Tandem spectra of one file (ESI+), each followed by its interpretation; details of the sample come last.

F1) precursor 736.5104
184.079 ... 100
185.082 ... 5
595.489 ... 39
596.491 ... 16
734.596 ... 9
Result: Best ion formula, uncertain: C38H75NO10P+. Much of the strong signal is not assigned to this ion. Observed at 9.7 min.

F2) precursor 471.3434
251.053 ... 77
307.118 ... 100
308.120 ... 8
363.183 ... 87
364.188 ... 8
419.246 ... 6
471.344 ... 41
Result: Best ion formula, uncertain: C30H47O4+. A better scan would help confirm this. Much of the strong signal is not assigned to this ion. Observed at 8.3 min.

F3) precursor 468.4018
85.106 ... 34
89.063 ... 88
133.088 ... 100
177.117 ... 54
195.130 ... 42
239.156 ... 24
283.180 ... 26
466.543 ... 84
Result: The ion is C26H55NNaO4+. This ion alone may not settle the call. Much of the strong signal is not assigned to this ion. Observed at 7.9 min.

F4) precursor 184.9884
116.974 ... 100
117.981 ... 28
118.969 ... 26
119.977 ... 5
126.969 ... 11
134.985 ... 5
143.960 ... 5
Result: Likely inorganic or metal-containing ion. Confidence 0.80. Observed at 11.4 min.

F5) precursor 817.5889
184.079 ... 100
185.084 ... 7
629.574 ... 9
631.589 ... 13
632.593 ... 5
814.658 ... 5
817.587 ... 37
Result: Best ion formula, uncertain: C46H84NNaO7P+. What was isolated is the M+1 isotope of that ion. Observed at 9.5 min.

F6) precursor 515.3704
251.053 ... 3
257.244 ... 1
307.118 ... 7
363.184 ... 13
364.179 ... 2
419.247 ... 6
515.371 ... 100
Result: The ion is C32H51O5+. A better scan would help confirm this. Observed at 8.3 min.

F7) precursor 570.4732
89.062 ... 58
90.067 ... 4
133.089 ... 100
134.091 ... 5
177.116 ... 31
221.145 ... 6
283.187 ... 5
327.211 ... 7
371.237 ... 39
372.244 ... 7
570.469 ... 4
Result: Best ion formula, uncertain: C33H64NO6+. The call may need more than this one scan. Observed at 8.1 min.

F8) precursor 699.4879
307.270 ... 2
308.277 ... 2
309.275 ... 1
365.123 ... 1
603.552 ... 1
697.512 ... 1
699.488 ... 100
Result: Best ion formula, uncertain: C39H70O8P+. What was isolated is the M+2 isotope of that ion. Observed at 8.6 min.

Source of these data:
Source given for the study: food metagenome
MS platform: maXis
Material: Infant_formula_NFS
Food category: food_source_plant
Extract: ethanol-water (9:1)
Setting: liquid
Method: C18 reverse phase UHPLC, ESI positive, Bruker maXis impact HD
Dataset: GFOP - Food - Beverage - Data set 1
